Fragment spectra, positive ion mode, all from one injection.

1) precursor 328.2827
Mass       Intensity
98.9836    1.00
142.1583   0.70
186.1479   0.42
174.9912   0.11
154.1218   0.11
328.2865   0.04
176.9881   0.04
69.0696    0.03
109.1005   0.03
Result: Composition C19H38NO3+; not identified further. A better scan would help confirm this. Observed at 519 s.
Assigned peaks: m/z 142.1583 C9H20N+; m/z 154.1218 C9H16NO+; m/z 186.1479 C10H20NO2+; m/z 328.2865 C19H38NO3+ precursor

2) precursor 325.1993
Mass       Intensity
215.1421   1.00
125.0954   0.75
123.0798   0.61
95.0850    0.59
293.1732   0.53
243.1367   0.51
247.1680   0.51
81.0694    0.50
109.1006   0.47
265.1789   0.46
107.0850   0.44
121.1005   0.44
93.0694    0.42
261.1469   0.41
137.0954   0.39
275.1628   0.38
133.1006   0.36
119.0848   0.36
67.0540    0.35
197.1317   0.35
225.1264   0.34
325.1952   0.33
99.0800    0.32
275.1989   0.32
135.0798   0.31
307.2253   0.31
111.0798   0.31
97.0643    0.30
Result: C18H29O5+; most likely C18H28O5 as [M+H]+. No structure assigned. Observed at 521 s.
Assigned peaks: m/z 67.0540 C5H7+; m/z 81.0694 C6H9+; m/z 93.0694 C7H9+; m/z 95.0850 C7H11+; m/z 97.0643 C6H9O+; m/z 99.0800 C6H11O+; m/z 107.0850 C8H11+; m/z 109.1006 C8H13+; m/z 111.0798 C7H11O+; m/z 119.0848 C9H11+; m/z 121.1005 C9H13+; m/z 123.0798 C8H11O+; m/z 125.0954 C8H13O+; m/z 133.1006 C10H13+; m/z 135.0798 C9H11O+; m/z 137.0954 C9H13O+; m/z 197.1317 C15H17+; m/z 215.1421 C15H19O+; m/z 225.1264 C16H17O+; m/z 243.1367 C16H19O2+ (C2H10O3 lost); m/z 247.1680 C16H23O2+ (C2H6O3 lost); m/z 261.1469 C16H21O3+ (C2H8O2 lost); m/z 265.1789 C16H25O3+ (C2H4O2 lost); m/z 275.1628 C17H23O3+ (CH6O2 lost); m/z 293.1732 C17H25O4+ (CH4O lost)

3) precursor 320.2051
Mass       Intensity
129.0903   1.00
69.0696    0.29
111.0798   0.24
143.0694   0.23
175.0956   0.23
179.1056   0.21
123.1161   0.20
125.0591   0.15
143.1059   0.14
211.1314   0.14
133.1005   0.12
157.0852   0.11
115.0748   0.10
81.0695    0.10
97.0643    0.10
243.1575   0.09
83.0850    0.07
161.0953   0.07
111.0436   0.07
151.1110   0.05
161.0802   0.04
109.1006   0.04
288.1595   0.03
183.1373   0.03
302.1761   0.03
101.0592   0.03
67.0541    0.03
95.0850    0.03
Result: C15H30NO6+; most likely C15H26O6 as [M+NH4]+. No structure assigned. Observed at 527 s.
Assigned peaks: m/z 69.0696 C5H9+; m/z 81.0695 C6H9+; m/z 83.0850 C6H11+; m/z 97.0643 C6H9O+; m/z 111.0436 C6H7O2+; m/z 111.0798 C7H11O+; m/z 115.0748 C6H11O2+; m/z 123.1161 C9H15+; m/z 125.0591 C7H9O2+; m/z 129.0903 C7H13O2+; m/z 133.1005 C10H13+; m/z 143.0694 C7H11O3+; m/z 143.1059 C8H15O2+; m/z 151.1110 C10H15O+; m/z 157.0852 C8H13O3+; m/z 161.0953 C11H13O+; m/z 175.0956 C8H15O4+; m/z 211.1314 C12H19O3+; m/z 243.1575 C13H23O4+ (C2H7NO2 lost)

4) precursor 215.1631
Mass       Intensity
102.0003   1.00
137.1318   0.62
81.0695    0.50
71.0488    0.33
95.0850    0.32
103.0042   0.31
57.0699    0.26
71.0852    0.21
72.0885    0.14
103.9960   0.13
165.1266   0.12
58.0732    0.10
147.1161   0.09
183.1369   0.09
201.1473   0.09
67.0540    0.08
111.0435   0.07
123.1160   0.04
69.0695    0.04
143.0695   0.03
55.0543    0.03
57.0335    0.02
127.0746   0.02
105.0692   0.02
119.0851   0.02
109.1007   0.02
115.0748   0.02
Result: C12H23O3+; most likely C12H22O3 as [M+H]+. No structure assigned. Observed at 530 s.
Assigned peaks: m/z 57.0699 C4H9+; m/z 67.0540 C5H7+; m/z 71.0488 C4H7O+; m/z 71.0852 C5H11+; m/z 81.0695 C6H9+; m/z 95.0850 C7H11+; m/z 111.0435 C6H7O2+; m/z 137.1318 C10H17+ (C2H6O3 lost); m/z 147.1161 C11H15+ (CH8O3 lost); m/z 165.1266 C11H17O+ (CH6O2 lost); m/z 183.1369 C11H19O2+ (CH4O lost); m/z 201.1473 C11H21O3+ (CH2 lost)

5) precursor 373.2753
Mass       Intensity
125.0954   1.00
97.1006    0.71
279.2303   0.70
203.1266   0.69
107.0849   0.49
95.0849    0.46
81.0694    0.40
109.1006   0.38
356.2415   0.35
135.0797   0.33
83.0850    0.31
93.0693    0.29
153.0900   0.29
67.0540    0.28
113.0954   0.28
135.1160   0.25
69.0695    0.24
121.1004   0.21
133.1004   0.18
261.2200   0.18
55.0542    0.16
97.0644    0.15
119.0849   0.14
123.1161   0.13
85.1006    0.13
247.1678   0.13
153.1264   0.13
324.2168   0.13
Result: Low-mass fragments fit 153.1264 C10H17O+, 153.0900 C9H13O2+, 135.1160 C10H15+, 135.0797 C9H11O+, 133.1004 C10H13+, 125.0954 C8H13O+, 123.1161 C9H15+, 121.1004 C9H13+, 119.0849 C9H11+, 113.0954 C7H13O+, 109.1006 C8H13+, 107.0849 C8H11+, 97.1006 C7H13+, 97.0644 C6H9O+, 95.0849 C7H11+, 93.0693 C7H9+, 85.1006 C6H13+, 83.0850 C6H11+, 81.0694 C6H9+, 69.0695 C5H9+, 67.0540 C5H7+, 55.0542 C4H7+. Candidate ion formulas, none certain: C21H41O3S+ (score 0.36, explains 88%). Observed at 537 s.

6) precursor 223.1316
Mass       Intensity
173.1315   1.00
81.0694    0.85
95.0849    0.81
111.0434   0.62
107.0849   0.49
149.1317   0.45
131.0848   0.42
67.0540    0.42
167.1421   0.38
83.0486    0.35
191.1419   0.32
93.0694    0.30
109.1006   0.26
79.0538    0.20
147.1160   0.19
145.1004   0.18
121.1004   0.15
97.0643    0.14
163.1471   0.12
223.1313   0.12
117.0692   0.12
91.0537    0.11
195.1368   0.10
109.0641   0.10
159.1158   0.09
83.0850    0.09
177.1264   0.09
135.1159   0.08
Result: Composition C13H19O3+; not identified further. Possibly formed in the source. Observed at 540 s.
Assigned peaks: m/z 67.0540 C5H7+; m/z 79.0538 C6H7+; m/z 81.0694 C6H9+; m/z 83.0486 C5H7O+; m/z 83.0850 C6H11+; m/z 91.0537 C7H7+; m/z 93.0694 C7H9+; m/z 95.0849 C7H11+; m/z 97.0643 C6H9O+; m/z 107.0849 C8H11+; m/z 109.0641 C7H9O+; m/z 109.1006 C8H13+; m/z 111.0434 C6H7O2+; m/z 117.0692 C9H9+; m/z 121.1004 C9H13+; m/z 131.0848 C10H11+ (C3H8O3 lost); m/z 135.1159 C10H15+ (C3H4O3 lost); m/z 145.1004 C11H13+ (C2H6O3 lost); m/z 147.1160 C11H15+ (C2H4O3 lost); m/z 149.1317 C11H17+ (C2H2O3 lost); m/z 159.1158 C12H15+ (CH2O2 + H2O lost); m/z 167.1421 C11H19O+ (C2O2 lost); m/z 177.1264 C12H17O+ (CH2O2 lost); m/z 195.1368 C12H19O2+ (CO lost); m/z 223.1313 C13H19O3+ precursor

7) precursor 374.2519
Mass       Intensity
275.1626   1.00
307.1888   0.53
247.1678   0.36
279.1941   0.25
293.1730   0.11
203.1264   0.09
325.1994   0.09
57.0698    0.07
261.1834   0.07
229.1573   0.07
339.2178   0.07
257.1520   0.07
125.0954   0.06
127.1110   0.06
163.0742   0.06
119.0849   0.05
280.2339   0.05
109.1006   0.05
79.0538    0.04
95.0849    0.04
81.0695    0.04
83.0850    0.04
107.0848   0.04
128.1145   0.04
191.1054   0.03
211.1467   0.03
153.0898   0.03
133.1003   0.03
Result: [M+NH4]+ of C19H32O6; a weak lead is dimethyl 6,12-dioxoheptadecanedioate, COC(=O)CCCCC(=O)CCCCCC(=O)CCCCC(=O)OC or something close to it. Observed at 542 s.
Assigned peaks: m/z 57.0698 C4H9+; m/z 79.0538 C6H7+; m/z 81.0695 C6H9+; m/z 95.0849 C7H11+; m/z 109.1006 C8H13+; m/z 119.0849 C9H11+; m/z 125.0954 C8H13O+; m/z 127.1110 C8H15O+; m/z 163.0742 C10H11O2+; m/z 203.1264 C10H19O4+; m/z 229.1573 C16H21O+; m/z 247.1678 C16H23O2+; m/z 257.1520 C17H21O2+; m/z 261.1834 C17H25O2+; m/z 275.1626 C17H23O3+ (C2H13NO3 lost); m/z 279.1941 C17H27O3+ (C2H9NO3 lost); m/z 293.1730 C17H25O4+ (C2H11NO2 lost); m/z 307.1888 C18H27O4+ (CH9NO2 lost); m/z 325.1994 C18H29O5+ (CH7NO lost)

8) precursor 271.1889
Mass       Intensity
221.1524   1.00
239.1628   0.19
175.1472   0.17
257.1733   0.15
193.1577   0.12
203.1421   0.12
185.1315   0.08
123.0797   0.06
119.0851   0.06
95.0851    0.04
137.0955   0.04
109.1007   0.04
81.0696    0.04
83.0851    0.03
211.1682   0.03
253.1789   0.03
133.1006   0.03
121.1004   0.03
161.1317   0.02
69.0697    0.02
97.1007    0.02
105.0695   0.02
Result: Tentatively the lipid FA 14:2;O2 methyl ester (C15H26O4, [M+H]+). Observed at 546 s.
Assigned peaks: m/z 95.0851 C7H11+; m/z 119.0851 C9H11+; m/z 123.0797 C8H11O+; m/z 175.1472 C13H19+ (C2H8O4 lost); m/z 185.1315 C14H17+ (CH10O4 lost); m/z 193.1577 C13H21O+ (C2H6O3 lost); m/z 203.1421 C14H19O+ (CH8O3 lost); m/z 221.1524 C14H21O2+ (CH6O2 lost); m/z 239.1628 C14H23O3+ (CH4O lost); m/z 257.1733 C14H25O4+ (CH2 lost)

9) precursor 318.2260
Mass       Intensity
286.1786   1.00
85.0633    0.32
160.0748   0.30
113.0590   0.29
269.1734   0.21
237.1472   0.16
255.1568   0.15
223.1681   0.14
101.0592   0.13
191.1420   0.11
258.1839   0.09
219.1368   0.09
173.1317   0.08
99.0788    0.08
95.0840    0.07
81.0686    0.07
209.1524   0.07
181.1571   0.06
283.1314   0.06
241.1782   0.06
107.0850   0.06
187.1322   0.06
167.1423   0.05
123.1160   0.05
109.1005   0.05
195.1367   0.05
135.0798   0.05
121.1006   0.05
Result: Composition C16H32NO5+; not identified further. Observed at 549 s.
Assigned peaks: m/z 81.0686 C6H9+; m/z 85.0633 C5H9O+; m/z 101.0592 C5H9O2+; m/z 107.0850 C8H11+; m/z 109.1005 C8H13+; m/z 113.0590 C6H9O2+; m/z 121.1006 C9H13+; m/z 123.1160 C9H15+; m/z 135.0798 C9H11O+; m/z 160.0748 C10H10NO+; m/z 167.1423 C11H19O+; m/z 173.1317 C13H17+; m/z 181.1571 C12H21O+; m/z 187.1322 C10H19O3+; m/z 191.1420 C13H19O+; m/z 209.1524 C13H21O2+; m/z 219.1368 C14H19O2+ (C2H13NO3 lost); m/z 223.1681 C14H23O2+ (C2H9NO3 lost); m/z 237.1472 C14H21O3+ (C2H11NO2 lost); m/z 241.1782 C14H25O3+ (C2H7NO2 lost); m/z 255.1568 C14H23O4+ (C2H9NO lost); m/z 269.1734 C15H25O4+ (CH7NO lost)

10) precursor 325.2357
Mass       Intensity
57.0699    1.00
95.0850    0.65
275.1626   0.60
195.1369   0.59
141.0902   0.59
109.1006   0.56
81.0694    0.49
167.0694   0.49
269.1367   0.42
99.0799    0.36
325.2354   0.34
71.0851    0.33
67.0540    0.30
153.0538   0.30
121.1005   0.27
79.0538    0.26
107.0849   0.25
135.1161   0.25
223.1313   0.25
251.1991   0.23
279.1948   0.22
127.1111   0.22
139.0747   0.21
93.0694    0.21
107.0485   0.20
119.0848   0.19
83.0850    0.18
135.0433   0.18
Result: C19H33O4+; most likely C19H32O4 as [M+H]+. No structure assigned. Observed at 552 s.
Assigned peaks: m/z 57.0699 C4H9+; m/z 67.0540 C5H7+; m/z 71.0851 C5H11+; m/z 79.0538 C6H7+; m/z 81.0694 C6H9+; m/z 83.0850 C6H11+; m/z 93.0694 C7H9+; m/z 95.0850 C7H11+; m/z 99.0799 C6H11O+; m/z 107.0485 C7H7O+; m/z 107.0849 C8H11+; m/z 109.1006 C8H13+; m/z 119.0848 C9H11+; m/z 121.1005 C9H13+; m/z 127.1111 C8H15O+; m/z 135.0433 C8H7O2+; m/z 135.1161 C10H15+; m/z 139.0747 C8H11O2+; m/z 141.0902 C8H13O2+; m/z 153.0538 C8H9O3+; m/z 167.0694 C9H11O3+; m/z 195.1369 C12H19O2+; m/z 223.1313 C13H19O3+; m/z 251.1991 C16H27O2+ (C3H6O2 lost); m/z 279.1948 C17H27O3+ (C2H6O lost); m/z 325.2354 C19H33O4+ precursor

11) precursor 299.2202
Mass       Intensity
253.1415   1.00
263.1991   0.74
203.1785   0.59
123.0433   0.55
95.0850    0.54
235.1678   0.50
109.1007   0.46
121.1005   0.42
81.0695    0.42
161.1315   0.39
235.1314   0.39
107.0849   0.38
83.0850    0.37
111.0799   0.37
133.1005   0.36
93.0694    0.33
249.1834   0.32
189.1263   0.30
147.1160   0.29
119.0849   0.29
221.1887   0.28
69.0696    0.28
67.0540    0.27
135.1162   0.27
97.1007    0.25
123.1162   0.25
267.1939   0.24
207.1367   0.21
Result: Composition C17H31O4+; not identified further. Observed at 556 s.
Assigned peaks: m/z 67.0540 C5H7+; m/z 69.0696 C5H9+; m/z 81.0695 C6H9+; m/z 83.0850 C6H11+; m/z 93.0694 C7H9+; m/z 95.0850 C7H11+; m/z 97.1007 C7H13+; m/z 107.0849 C8H11+; m/z 109.1007 C8H13+; m/z 111.0799 C7H11O+; m/z 119.0849 C9H11+; m/z 121.1005 C9H13+; m/z 123.0433 C7H7O2+; m/z 123.1162 C9H15+; m/z 133.1005 C10H13+; m/z 135.1162 C10H15+; m/z 147.1160 C11H15+; m/z 161.1315 C12H17+; m/z 203.1785 C15H23+ (C2H8O4 lost); m/z 221.1887 C15H25O+ (C2H6O3 lost); m/z 235.1678 C15H23O2+ (C2H8O2 lost); m/z 249.1834 C16H25O2+ (CH6O2 lost); m/z 263.1991 C17H27O2+ (2 H2O lost); m/z 267.1939 C16H27O3+ (CH4O lost)

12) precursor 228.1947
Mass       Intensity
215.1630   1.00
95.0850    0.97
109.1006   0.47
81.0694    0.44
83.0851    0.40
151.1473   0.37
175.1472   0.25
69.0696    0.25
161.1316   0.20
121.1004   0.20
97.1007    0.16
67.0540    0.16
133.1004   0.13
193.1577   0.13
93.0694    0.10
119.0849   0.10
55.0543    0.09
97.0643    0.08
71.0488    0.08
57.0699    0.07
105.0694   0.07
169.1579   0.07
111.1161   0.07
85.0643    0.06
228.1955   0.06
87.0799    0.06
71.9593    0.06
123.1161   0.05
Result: Composition C13H26NO2+; not identified further. Observed at 556 s.
Assigned peaks: m/z 55.0543 C4H7+; m/z 57.0699 C4H9+; m/z 67.0540 C5H7+; m/z 69.0696 C5H9+; m/z 71.0488 C4H7O+; m/z 81.0694 C6H9+; m/z 83.0851 C6H11+; m/z 85.0643 C5H9O+; m/z 87.0799 C5H11O+; m/z 93.0694 C7H9+; m/z 95.0850 C7H11+; m/z 97.0643 C6H9O+; m/z 97.1007 C7H13+; m/z 105.0694 C8H9+; m/z 109.1006 C8H13+; m/z 111.1161 C8H15+; m/z 119.0849 C9H11+; m/z 121.1004 C9H13+; m/z 123.1161 C9H15+; m/z 133.1004 C10H13+ (C3H13NO2 lost); m/z 151.1473 C11H19+ (C2H7NO2 lost); m/z 161.1316 C12H17+ (CH9NO2 lost); m/z 169.1579 C11H21O+ (C2H5NO lost); m/z 175.1472 C13H19+ (2 H2O + NH3 lost); m/z 193.1577 C13H21O+ (H2O + NH3 lost); m/z 228.1955 C13H26NO2+ precursor

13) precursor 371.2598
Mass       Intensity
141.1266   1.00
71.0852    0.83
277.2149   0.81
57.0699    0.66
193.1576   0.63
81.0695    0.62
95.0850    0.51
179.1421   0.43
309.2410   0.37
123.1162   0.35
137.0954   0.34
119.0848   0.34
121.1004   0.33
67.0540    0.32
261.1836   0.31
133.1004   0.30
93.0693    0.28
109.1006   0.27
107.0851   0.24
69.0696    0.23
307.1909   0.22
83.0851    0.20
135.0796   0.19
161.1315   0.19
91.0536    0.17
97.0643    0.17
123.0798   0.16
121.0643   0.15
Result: Low-mass fragments fit 161.1315 C12H17+, 141.1266 C9H17O+, 137.0954 C9H13O+, 135.0796 C9H11O+, 133.1004 C10H13+, 123.1162 C9H15+, 123.0798 C8H11O+, 121.1004 C9H13+, 121.0643 C8H9O+, 119.0848 C9H11+, 109.1006 C8H13+, 107.0851 C8H11+, 97.0643 C6H9O+, 95.0850 C7H11+, 93.0693 C7H9+, 91.0536 C7H7+, 83.0851 C6H11+, 81.0695 C6H9+, 71.0852 C5H11+, 69.0696 C5H9+, 67.0540 C5H7+, 57.0699 C4H9+. Candidate ion formulas, none certain: C21H39O3S+ (score 0.42, explains 96%). Observed at 556 s.

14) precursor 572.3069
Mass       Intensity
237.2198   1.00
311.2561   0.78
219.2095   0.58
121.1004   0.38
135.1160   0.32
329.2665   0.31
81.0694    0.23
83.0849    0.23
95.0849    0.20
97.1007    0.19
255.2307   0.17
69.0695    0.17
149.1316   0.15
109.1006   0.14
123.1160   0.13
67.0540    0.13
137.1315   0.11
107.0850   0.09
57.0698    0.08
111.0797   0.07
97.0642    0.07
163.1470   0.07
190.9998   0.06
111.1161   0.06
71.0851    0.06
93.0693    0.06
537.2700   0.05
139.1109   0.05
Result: Probably SQMG 16:1, C25H46O11S, as [M+NH4]+. Observed at 560 s.
Assigned peaks: m/z 57.0698 C4H9+; m/z 67.0540 C5H7+; m/z 69.0695 C5H9+; m/z 71.0851 C5H11+; m/z 81.0694 C6H9+; m/z 83.0849 C6H11+; m/z 93.0693 C7H9+; m/z 95.0849 C7H11+; m/z 97.0642 C6H9O+; m/z 97.1007 C7H13+; m/z 107.0850 C8H11+; m/z 109.1006 C8H13+; m/z 111.0797 C7H11O+; m/z 111.1161 C8H15+; m/z 121.1004 C9H13+; m/z 123.1160 C9H15+; m/z 135.1160 C10H15+; m/z 137.1315 C10H17+; m/z 139.1109 C9H15O+; m/z 149.1316 C11H17+; m/z 163.1470 C12H19+; m/z 190.9998 C6H7O5S+; m/z 219.2095 C16H27+; m/z 237.2198 C16H29O+; m/z 255.2307 C16H31O2+; m/z 311.2561 C19H35O3+; m/z 329.2665 C19H37O4+; m/z 537.2700 C25H45O10S+ (H2O + NH3 lost)

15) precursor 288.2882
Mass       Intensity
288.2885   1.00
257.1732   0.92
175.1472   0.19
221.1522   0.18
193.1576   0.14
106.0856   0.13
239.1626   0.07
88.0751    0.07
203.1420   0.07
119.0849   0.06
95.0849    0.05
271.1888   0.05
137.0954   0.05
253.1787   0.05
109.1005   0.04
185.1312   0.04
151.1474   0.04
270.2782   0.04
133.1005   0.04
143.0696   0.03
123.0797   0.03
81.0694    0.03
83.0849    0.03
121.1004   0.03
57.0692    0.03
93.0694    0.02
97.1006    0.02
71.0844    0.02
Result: C17H38NO2+; most likely C17H34O2 as [M+NH4]+. No structure assigned. Some main peaks are unassigned, so the spectrum may be mixed. Observed at 560 s.

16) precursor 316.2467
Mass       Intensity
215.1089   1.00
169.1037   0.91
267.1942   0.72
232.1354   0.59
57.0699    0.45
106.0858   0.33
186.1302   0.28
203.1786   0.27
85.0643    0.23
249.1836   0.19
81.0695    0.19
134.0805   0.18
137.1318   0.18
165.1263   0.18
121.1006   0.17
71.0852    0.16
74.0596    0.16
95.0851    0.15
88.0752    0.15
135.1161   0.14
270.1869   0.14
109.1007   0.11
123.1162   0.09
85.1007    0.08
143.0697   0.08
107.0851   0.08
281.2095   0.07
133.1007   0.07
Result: Composition C17H34NO4+; not identified further. Observed at 562 s.
Assigned peaks: m/z 57.0699 C4H9+; m/z 71.0852 C5H11+; m/z 81.0695 C6H9+; m/z 85.0643 C5H9O+; m/z 85.1007 C6H13+; m/z 95.0851 C7H11+; m/z 107.0851 C8H11+; m/z 109.1007 C8H13+; m/z 121.1006 C9H13+; m/z 123.1162 C9H15+; m/z 133.1007 C10H13+; m/z 135.1161 C10H15+; m/z 137.1318 C10H17+; m/z 143.0697 C7H11O3+; m/z 165.1263 C11H17O+; m/z 203.1786 C15H23+; m/z 249.1836 C16H25O2+ (CH9NO2 lost); m/z 267.1942 C16H27O3+ (CH7NO lost); m/z 281.2095 C17H29O3+ (H2O + NH3 lost)

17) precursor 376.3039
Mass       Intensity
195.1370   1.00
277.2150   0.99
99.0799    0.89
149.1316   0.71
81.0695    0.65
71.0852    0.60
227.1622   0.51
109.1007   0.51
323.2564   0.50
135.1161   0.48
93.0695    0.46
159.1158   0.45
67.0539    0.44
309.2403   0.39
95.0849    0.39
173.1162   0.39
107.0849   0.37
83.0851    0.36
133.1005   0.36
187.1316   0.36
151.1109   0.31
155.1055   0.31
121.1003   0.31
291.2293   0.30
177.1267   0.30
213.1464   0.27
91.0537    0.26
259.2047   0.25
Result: Best ion formula, uncertain: C20H42NO5+. Observed at 563 s.
Assigned peaks: m/z 67.0539 C5H7+; m/z 71.0852 C5H11+; m/z 81.0695 C6H9+; m/z 83.0851 C6H11+; m/z 91.0537 C7H7+; m/z 93.0695 C7H9+; m/z 95.0849 C7H11+; m/z 99.0799 C6H11O+; m/z 107.0849 C8H11+; m/z 109.1007 C8H13+; m/z 121.1003 C9H13+; m/z 133.1005 C10H13+; m/z 135.1161 C10H15+; m/z 149.1316 C11H17+; m/z 151.1109 C10H15O+; m/z 155.1055 C9H15O2+; m/z 159.1158 C12H15+; m/z 173.1162 C9H17O3+; m/z 177.1267 C12H17O+; m/z 187.1316 C10H19O3+; m/z 195.1370 C12H19O2+; m/z 259.2047 C18H27O+; m/z 277.2150 C18H29O2+ (C2H13NO3 lost); m/z 291.2293 C19H31O2+ (CH11NO3 lost); m/z 309.2403 C19H33O3+ (CH9NO2 lost); m/z 323.2564 C20H35O3+ (2 H2O + NH3 lost)

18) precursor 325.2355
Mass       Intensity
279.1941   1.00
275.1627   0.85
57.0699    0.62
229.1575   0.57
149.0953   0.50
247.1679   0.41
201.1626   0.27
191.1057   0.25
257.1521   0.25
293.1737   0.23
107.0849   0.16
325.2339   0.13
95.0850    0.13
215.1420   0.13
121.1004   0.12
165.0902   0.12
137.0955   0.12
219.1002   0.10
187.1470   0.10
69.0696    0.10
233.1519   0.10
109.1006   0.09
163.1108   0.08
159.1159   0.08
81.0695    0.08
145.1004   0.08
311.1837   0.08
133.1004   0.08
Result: C19H33O4+; most likely C19H32O4 as [M+H]+. No structure assigned. Observed at 565 s.
Assigned peaks: m/z 57.0699 C4H9+; m/z 69.0696 C5H9+; m/z 81.0695 C6H9+; m/z 95.0850 C7H11+; m/z 107.0849 C8H11+; m/z 109.1006 C8H13+; m/z 121.1004 C9H13+; m/z 133.1004 C10H13+; m/z 137.0955 C9H13O+; m/z 145.1004 C11H13+; m/z 149.0953 C10H13O+; m/z 159.1159 C12H15+; m/z 163.1108 C11H15O+; m/z 165.0902 C10H13O2+; m/z 229.1575 C16H21O+ (C3H12O3 lost); m/z 247.1679 C16H23O2+ (C3H10O2 lost); m/z 279.1941 C17H27O3+ (C2H6O lost); m/z 325.2339 C19H33O4+ precursor

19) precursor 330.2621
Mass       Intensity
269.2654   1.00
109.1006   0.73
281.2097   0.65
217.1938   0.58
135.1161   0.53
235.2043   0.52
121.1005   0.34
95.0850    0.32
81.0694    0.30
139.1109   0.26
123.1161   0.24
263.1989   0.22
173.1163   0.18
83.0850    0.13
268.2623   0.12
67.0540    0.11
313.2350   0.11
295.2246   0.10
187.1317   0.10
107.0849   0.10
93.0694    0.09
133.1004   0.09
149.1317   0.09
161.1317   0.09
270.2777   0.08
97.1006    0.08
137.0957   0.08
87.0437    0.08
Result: C18H36NO4+; most likely C18H32O4 as [M+NH4]+. No structure assigned. Observed at 568 s.
Assigned peaks: m/z 67.0540 C5H7+; m/z 81.0694 C6H9+; m/z 83.0850 C6H11+; m/z 87.0437 C4H7O2+; m/z 93.0694 C7H9+; m/z 95.0850 C7H11+; m/z 97.1006 C7H13+; m/z 107.0849 C8H11+; m/z 109.1006 C8H13+; m/z 121.1005 C9H13+; m/z 123.1161 C9H15+; m/z 133.1004 C10H13+; m/z 135.1161 C10H15+; m/z 137.0957 C9H13O+; m/z 139.1109 C9H15O+; m/z 149.1317 C11H17+; m/z 161.1317 C12H17+; m/z 173.1163 C9H17O3+; m/z 187.1317 C10H19O3+; m/z 217.1938 C16H25+; m/z 235.2043 C16H27O+ (C2H9NO3 lost); m/z 263.1989 C17H27O2+ (CH9NO2 lost); m/z 268.2623 C17H34NO+ (CH2O3 lost); m/z 281.2097 C17H29O3+ (CH7NO lost); m/z 295.2246 C18H31O3+ (H2O + NH3 lost); m/z 313.2350 C18H33O4+ (NH3 lost)

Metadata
Source given for the study: environmental samples
Study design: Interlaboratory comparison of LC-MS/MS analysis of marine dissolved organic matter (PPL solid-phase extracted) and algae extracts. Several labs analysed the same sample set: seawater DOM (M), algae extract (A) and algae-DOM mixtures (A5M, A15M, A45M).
This injection: extract: PPL solid-phase extraction; material: algae extract 45% in marine DOM; method: laboratory 30
Data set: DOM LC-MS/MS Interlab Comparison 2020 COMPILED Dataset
